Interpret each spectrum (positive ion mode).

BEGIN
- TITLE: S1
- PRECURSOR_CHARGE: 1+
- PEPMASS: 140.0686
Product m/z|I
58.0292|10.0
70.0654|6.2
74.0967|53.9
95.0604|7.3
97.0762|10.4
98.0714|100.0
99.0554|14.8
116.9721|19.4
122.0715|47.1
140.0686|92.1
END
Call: By mass alone: 99.0554 C4H7N2O+, 98.0714 C4H8N3+, 95.0604 C5H7N2+, 70.0654 C4H8N+, 58.0292 C2H4NO+. RT = 7.0 min

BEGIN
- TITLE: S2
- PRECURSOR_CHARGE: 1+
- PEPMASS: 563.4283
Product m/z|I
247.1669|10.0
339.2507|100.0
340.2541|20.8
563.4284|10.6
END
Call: Tentative composition C32H60NaO6+. RT = 7.0 min.
Annotated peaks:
247.1669 = C14H24NaO2+
339.2507 = C18H36NaO4+
563.4284 = C32H60NaO6+ (precursor)

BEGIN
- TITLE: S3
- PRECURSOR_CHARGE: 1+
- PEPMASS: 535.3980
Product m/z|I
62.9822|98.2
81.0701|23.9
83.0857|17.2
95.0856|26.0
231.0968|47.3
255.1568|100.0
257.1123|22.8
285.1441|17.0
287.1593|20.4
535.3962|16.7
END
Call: Tentative composition C32H55O6+. This ion alone may not settle the call. RT = 7.0 min

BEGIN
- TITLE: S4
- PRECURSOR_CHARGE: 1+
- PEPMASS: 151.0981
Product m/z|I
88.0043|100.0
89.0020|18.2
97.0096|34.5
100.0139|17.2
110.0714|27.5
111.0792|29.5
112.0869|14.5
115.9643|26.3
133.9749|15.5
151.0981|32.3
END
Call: Composition C7H11N4+; not identified further. A better scan would help confirm this. Some main peaks are unassigned, so the spectrum may be mixed. RT = 6.9 min

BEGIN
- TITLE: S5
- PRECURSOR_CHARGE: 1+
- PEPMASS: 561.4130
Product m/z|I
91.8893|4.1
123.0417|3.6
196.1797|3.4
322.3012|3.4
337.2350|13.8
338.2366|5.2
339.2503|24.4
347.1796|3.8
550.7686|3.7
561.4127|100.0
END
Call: Tentative composition C32H58NaO6+. A better scan would help confirm this. RT = 6.8 min

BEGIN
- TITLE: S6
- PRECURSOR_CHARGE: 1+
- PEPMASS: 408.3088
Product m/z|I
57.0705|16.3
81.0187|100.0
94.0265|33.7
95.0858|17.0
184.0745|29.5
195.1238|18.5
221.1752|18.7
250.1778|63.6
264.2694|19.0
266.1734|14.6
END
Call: By mass alone: 95.0858 C7H11+, 57.0705 C4H9+. RT = 6.9 min

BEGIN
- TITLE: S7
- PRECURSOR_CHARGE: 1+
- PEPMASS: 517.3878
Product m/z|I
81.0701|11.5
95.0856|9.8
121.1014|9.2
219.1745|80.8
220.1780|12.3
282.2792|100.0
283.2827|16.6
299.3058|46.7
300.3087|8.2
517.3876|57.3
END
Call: Tentative composition C32H53O5+. A better scan would help confirm this. Some main peaks are unassigned, so the spectrum may be mixed. RT = 7.0 min

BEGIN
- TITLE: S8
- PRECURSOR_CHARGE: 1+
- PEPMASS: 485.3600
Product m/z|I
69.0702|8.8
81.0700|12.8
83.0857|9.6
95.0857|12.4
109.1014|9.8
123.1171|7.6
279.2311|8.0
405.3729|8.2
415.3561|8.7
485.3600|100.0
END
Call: Tentatively Cc1c(C)c2c(c(C)c1O)CCC(C)(CCCC(C)CCCC(C)(O)CCCC(C)(C)O)O2 or a related isomer (C29H50O4, [M+Na]+). This ion alone may not settle the call. RT = 6.8 min.
Annotated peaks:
69.0702 = C5H9+
81.0700 = C6H9+
83.0857 = C6H11+
95.0857 = C7H11+
109.1014 = C8H13+
123.1171 = C9H15+
405.3729 = C27H49O2+
415.3561 = C26H48NaO2+
485.3600 = C29H50NaO4+ (precursor)

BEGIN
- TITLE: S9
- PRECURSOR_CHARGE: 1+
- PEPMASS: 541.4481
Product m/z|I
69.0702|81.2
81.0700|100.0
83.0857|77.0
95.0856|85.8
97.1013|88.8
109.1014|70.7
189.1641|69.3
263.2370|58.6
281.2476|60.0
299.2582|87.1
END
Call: Formula candidates: C32H61O6+ 0.51. Top candidate: [M+H]+ of C32H60O6. Assuming C32H61O6+: fragment formulas: 299.2582 C18H35O3+, 281.2476 C18H33O2+, 263.2370 C18H31O+, 189.1641 C14H21+, 109.1014 C8H13+, 97.1013 C7H13+, 95.0856 C7H11+, 83.0857 C6H11+, 81.0700 C6H9+, 69.0702 C5H9+. RT = 6.9 min

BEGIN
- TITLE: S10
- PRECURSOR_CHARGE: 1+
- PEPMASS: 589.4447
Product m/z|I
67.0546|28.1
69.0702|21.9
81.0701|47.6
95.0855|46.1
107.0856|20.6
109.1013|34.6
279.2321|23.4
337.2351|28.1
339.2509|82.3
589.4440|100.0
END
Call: Formula candidates: C34H62NaO6+ 0.16. By mass alone: 109.1013 C8H13+, 107.0856 C8H11+, 95.0855 C7H11+, 81.0701 C6H9+, 69.0702 C5H9+, 67.0546 C5H7+. RT = 7.0 min

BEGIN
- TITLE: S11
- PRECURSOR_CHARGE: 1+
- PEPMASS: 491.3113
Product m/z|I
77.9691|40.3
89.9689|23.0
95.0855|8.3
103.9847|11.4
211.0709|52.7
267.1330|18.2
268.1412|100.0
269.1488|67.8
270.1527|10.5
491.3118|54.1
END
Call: By mass alone: 95.0855 C7H11+. RT = 6.8 min

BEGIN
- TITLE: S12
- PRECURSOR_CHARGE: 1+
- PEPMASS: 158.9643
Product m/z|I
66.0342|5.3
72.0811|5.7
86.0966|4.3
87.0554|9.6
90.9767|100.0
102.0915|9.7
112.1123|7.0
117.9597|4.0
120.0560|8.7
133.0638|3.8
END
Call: Reads as inorganic or metal-containing ion. A better scan would help confirm this. RT = 6.8 min

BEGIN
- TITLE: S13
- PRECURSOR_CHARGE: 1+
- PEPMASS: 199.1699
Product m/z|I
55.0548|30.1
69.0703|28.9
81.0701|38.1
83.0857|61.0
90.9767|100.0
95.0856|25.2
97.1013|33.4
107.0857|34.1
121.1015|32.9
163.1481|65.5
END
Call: Composition C12H23O2+; not identified further. RT = 6.9 min.
Annotated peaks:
55.0548 = C4H7+
69.0703 = C5H9+
81.0701 = C6H9+
83.0857 = C6H11+
95.0856 = C7H11+
97.1013 = C7H13+
107.0857 = C8H11+
121.1015 = C9H13+
163.1481 = C12H19+

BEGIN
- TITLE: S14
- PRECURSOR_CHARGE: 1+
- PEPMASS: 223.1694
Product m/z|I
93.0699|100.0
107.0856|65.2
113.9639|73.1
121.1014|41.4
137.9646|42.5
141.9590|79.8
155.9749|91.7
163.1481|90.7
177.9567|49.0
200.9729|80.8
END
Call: Tentative composition C14H23O2+. RT = 6.8 min

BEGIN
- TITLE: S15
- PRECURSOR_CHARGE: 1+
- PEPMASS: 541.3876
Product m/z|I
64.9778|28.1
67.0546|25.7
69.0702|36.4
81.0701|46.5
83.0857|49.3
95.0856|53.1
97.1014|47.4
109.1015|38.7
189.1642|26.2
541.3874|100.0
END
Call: Tentative composition C32H54NaO5+. This ion alone may not settle the call. RT = 7.0 min.
Annotated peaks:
67.0546 = C5H7+
69.0702 = C5H9+
81.0701 = C6H9+
83.0857 = C6H11+
95.0856 = C7H11+
97.1014 = C7H13+
109.1015 = C8H13+
189.1642 = C14H21+
541.3874 = C32H54NaO5+ (precursor)

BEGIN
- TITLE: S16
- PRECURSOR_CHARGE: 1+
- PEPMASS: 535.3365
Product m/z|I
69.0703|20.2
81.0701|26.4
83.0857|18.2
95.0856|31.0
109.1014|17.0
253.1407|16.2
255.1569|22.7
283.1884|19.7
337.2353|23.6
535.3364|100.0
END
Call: Tentative composition C27H48N2NaO7+. This ion alone may not settle the call. RT = 6.9 min.
Annotated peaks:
69.0703 = C5H9+
81.0701 = C6H9+
83.0857 = C6H11+
95.0856 = C7H11+
109.1014 = C8H13+
255.1569 = C12H24NaO4+
283.1884 = C14H28NaO4+
337.2353 = C18H34NaO4+
535.3364 = C27H48N2NaO7+ (precursor)

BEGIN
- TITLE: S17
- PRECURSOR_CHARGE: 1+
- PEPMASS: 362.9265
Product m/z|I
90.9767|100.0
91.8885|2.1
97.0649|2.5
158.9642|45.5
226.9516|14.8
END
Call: Probably not a sample metabolite as such: salt cluster ion, C5H5O10Na6+. RT = 6.8 min

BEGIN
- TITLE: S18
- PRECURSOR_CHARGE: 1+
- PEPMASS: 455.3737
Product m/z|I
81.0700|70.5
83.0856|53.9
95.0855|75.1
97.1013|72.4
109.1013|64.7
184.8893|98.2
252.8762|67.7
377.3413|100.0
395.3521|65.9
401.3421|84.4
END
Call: Losses from the precursor: 3 H2O to 401.3421, C2H4O2 to 395.3521. By mass alone: 109.1013 C8H13+, 97.1013 C7H13+, 95.0855 C7H11+, 83.0856 C6H11+, 81.0700 C6H9+. RT = 6.7 min

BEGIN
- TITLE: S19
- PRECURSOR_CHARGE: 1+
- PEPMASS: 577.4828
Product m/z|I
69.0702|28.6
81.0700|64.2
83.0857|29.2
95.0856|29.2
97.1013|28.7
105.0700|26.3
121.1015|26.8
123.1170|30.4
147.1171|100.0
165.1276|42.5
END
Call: Tentative composition C36H65O5+. The call may need more than this one scan. RT = 7.0 min.
Annotated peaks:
69.0702 = C5H9+
81.0700 = C6H9+
83.0857 = C6H11+
95.0856 = C7H11+
97.1013 = C7H13+
105.0700 = C8H9+
121.1015 = C9H13+
123.1170 = C9H15+
147.1171 = C11H15+
165.1276 = C11H17O+

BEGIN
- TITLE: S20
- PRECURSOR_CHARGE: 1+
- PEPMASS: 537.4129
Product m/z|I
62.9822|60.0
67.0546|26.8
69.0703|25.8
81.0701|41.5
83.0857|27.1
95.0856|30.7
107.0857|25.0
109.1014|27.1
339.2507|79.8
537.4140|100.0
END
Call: By mass alone: 109.1014 C8H13+, 107.0857 C8H11+, 95.0856 C7H11+, 83.0857 C6H11+, 81.0701 C6H9+, 69.0703 C5H9+, 67.0546 C5H7+. RT = 6.9 min

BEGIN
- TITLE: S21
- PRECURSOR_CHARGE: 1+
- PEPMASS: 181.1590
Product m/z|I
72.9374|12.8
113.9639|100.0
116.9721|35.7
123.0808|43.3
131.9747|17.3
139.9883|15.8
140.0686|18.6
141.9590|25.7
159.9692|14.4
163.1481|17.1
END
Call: Tentative composition C12H21O+. Some main peaks are unassigned, so the spectrum may be mixed. RT = 7.0 min

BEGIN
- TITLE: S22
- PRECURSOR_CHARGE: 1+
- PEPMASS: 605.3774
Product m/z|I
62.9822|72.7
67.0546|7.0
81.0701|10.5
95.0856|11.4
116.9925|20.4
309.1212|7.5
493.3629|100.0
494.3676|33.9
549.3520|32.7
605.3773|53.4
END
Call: By mass alone: 95.0856 C7H11+, 81.0701 C6H9+, 67.0546 C5H7+. RT = 6.9 min

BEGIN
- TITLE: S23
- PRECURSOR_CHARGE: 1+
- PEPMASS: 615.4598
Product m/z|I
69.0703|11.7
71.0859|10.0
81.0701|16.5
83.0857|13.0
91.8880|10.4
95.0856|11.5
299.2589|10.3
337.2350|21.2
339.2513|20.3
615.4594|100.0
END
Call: Tentative composition C36H64NaO6+. RT = 7.0 min.
Annotated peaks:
69.0703 = C5H9+
71.0859 = C5H11+
81.0701 = C6H9+
83.0857 = C6H11+
95.0856 = C7H11+
299.2589 = C18H35O3+
337.2350 = C18H34NaO4+
339.2513 = C18H36NaO4+
615.4594 = C36H64NaO6+ (precursor)

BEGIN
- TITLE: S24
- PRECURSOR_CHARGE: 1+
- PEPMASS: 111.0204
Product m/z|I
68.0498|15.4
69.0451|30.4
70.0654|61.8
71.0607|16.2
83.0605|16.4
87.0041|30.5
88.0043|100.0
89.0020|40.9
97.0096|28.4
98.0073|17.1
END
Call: No annotation. RT = 7.0 min

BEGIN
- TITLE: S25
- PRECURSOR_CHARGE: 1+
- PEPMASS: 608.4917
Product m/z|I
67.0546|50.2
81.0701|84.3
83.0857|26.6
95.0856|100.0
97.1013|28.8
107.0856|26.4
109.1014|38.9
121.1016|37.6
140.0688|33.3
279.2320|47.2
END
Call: Formula candidates: C33H70NO6S+ 0.57. Assuming C33H70NO6S+: fragments: 279.2320 C18H31O2+, 121.1016 C9H13+, 109.1014 C8H13+, 107.0856 C8H11+, 97.1013 C7H13+, 95.0856 C7H11+, 83.0857 C6H11+, 81.0701 C6H9+, 67.0546 C5H7+. RT = 6.9 min

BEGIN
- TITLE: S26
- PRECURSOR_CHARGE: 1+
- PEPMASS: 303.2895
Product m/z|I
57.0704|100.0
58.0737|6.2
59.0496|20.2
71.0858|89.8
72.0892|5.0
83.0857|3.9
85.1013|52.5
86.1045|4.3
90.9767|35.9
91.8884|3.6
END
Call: Tentatively 1-(1-dodecoxypropan-2-yloxy)propan-2-ol, CCCCCCCCCCCCOCC(C)OCC(C)O or a related isomer (C18H38O3, [M+H]+). Likely class: Organooxygen compounds. RT = 6.7 min.
Annotated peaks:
57.0704 = C4H9+
59.0496 = C3H7O+
71.0858 = C5H11+
85.1013 = C6H13+
Candidates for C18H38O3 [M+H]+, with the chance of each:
1-(1-dodecoxypropan-2-yloxy)propan-2-ol, CCCCCCCCCCCCOCC(C)OCC(C)O 0.53
2-(2-dodecoxypropoxy)propan-1-ol, CCCCCCCCCCCCOC(C)COC(C)CO 0.08
2-(2-tetradecoxyethoxy)ethanol, CCCCCCCCCCCCCCOCCOCCO 0.03
other 0.36

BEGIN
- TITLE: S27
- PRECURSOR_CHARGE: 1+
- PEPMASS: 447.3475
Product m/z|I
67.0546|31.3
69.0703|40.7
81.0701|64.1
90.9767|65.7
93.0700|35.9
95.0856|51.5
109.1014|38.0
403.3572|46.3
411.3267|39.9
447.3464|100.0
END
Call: Tentative composition C28H47O4+. RT = 6.9 min.
Annotated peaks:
67.0546 = C5H7+
69.0703 = C5H9+
81.0701 = C6H9+
93.0700 = C7H9+
95.0856 = C7H11+
109.1014 = C8H13+
403.3572 = C27H47O2+
411.3267 = C28H43O2+
447.3464 = C28H47O4+ (precursor)

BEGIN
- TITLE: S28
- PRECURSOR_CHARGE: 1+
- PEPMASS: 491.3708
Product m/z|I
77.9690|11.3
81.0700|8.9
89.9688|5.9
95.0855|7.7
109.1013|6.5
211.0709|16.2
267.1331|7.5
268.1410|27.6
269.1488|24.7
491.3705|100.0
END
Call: By mass alone: 109.1013 C8H13+, 95.0855 C7H11+, 81.0700 C6H9+. RT = 6.8 min

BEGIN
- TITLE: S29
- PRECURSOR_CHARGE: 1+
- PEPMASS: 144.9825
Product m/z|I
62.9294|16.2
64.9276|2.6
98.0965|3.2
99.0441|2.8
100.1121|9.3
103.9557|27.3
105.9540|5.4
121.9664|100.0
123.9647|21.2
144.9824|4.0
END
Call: Reads as inorganic or metal-containing ion. RT = 6.8 min

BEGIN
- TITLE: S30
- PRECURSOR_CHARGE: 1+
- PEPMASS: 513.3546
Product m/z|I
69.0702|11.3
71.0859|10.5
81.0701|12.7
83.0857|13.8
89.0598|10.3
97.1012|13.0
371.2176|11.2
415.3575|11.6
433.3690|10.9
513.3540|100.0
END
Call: Tentative composition C27H49N2O7+. A better scan would help confirm this. RT = 6.8 min.
Annotated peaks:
69.0702 = C5H9+
71.0859 = C5H11+
81.0701 = C6H9+
83.0857 = C6H11+
97.1012 = C7H13+
371.2176 = C18H31N2O6+
513.3540 = C27H49N2O7+ (precursor)

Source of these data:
Sample origin: Homo sapiens
Instrument: Q Exactive
Study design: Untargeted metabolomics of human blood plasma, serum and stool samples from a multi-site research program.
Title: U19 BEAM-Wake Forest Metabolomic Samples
Tags: Serum, Plasma, Fecal
Repository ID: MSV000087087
